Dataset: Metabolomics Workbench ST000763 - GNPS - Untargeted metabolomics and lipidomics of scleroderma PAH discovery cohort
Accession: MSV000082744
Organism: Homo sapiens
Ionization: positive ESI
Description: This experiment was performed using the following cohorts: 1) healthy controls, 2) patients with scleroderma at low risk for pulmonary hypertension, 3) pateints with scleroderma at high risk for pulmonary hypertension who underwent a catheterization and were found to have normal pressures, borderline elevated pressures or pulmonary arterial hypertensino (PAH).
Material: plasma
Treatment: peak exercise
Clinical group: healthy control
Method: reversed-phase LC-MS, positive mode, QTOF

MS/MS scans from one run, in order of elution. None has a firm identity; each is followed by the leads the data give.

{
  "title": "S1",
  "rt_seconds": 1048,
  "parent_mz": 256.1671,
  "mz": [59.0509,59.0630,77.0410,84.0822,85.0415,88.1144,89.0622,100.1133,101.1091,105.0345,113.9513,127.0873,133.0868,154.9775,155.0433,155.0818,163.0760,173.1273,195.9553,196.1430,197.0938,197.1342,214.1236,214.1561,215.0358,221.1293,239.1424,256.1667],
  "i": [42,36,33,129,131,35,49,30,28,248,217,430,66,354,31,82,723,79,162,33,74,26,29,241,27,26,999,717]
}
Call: Tentative composition C12H22N3O3+.

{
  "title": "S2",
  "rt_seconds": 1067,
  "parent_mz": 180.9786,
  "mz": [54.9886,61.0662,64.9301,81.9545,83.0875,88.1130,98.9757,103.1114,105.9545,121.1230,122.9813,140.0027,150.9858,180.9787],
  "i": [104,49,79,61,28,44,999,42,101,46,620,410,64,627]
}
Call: Likely inorganic or metal-containing ion.

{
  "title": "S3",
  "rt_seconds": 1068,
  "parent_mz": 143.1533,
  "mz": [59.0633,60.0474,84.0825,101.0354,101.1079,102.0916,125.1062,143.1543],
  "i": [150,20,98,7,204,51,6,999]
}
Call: C8H19N2+; most likely C8H18N2 as [M+H]+. No structure assigned.

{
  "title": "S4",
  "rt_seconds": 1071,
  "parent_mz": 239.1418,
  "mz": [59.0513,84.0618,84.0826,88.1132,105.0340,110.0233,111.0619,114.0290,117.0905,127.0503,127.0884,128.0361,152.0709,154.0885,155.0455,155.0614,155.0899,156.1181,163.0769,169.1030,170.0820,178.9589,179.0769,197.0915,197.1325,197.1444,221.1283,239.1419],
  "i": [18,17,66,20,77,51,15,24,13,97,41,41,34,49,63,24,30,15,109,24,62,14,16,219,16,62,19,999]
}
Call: Tentative composition C12H19N2O3+. This spectrum alone may not be enough to confirm it.
Annotated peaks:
  m/z 88.1132 C5H14N+
  m/z 105.0340 C7H5O+
  m/z 110.0233 C5H4NO2+
  m/z 117.0905 C6H13O2+
  m/z 127.0503 C5H7N2O2+
  m/z 152.0709 C8H10NO2+
  m/z 155.0455 C6H7N2O3+
  m/z 155.0614 C10H7N2+
  m/z 163.0769 C10H11O2+
  m/z 170.0820 C8H12NO3+
  m/z 197.0915 C9H13N2O3+
  m/z 221.1283 C12H17N2O2+
  m/z 239.1419 C12H19N2O3+ precursor

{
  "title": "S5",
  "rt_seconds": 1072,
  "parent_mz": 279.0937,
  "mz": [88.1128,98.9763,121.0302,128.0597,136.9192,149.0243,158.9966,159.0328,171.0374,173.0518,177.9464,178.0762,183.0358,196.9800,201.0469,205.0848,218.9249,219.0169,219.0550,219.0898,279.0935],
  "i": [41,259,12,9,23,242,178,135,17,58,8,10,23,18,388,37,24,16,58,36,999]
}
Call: [M+H]+ of C18H15OP: Triphenylphosphine oxide, O=P(c1ccccc1)(c1ccccc1)c1ccccc1, or an isomer much like it.

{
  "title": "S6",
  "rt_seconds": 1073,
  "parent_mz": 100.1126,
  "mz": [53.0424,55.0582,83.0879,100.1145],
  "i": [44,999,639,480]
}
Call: Composition C6H14N+; not identified further.

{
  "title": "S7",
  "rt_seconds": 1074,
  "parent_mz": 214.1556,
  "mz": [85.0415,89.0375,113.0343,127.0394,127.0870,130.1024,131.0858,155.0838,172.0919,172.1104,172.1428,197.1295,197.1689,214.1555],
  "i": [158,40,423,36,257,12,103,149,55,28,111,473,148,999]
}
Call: Tentative composition C10H20N3O2+.
Annotated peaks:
  m/z 89.0375 C7H5+
  m/z 113.0343 C4H5N2O2+
  m/z 127.0870 C6H11N2O+
  m/z 197.1295 C10H17N2O2+
  m/z 214.1555 C10H20N3O2+ precursor

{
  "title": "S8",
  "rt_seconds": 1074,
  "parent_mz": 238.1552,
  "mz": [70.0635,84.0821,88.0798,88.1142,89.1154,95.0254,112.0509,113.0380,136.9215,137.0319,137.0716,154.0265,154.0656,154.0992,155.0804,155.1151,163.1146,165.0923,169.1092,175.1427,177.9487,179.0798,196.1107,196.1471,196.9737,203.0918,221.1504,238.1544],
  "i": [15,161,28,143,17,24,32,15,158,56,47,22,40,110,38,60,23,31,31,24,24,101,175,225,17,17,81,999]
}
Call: Tentative composition C12H20N3O2+. Another ion of the same compound would help confirm this.
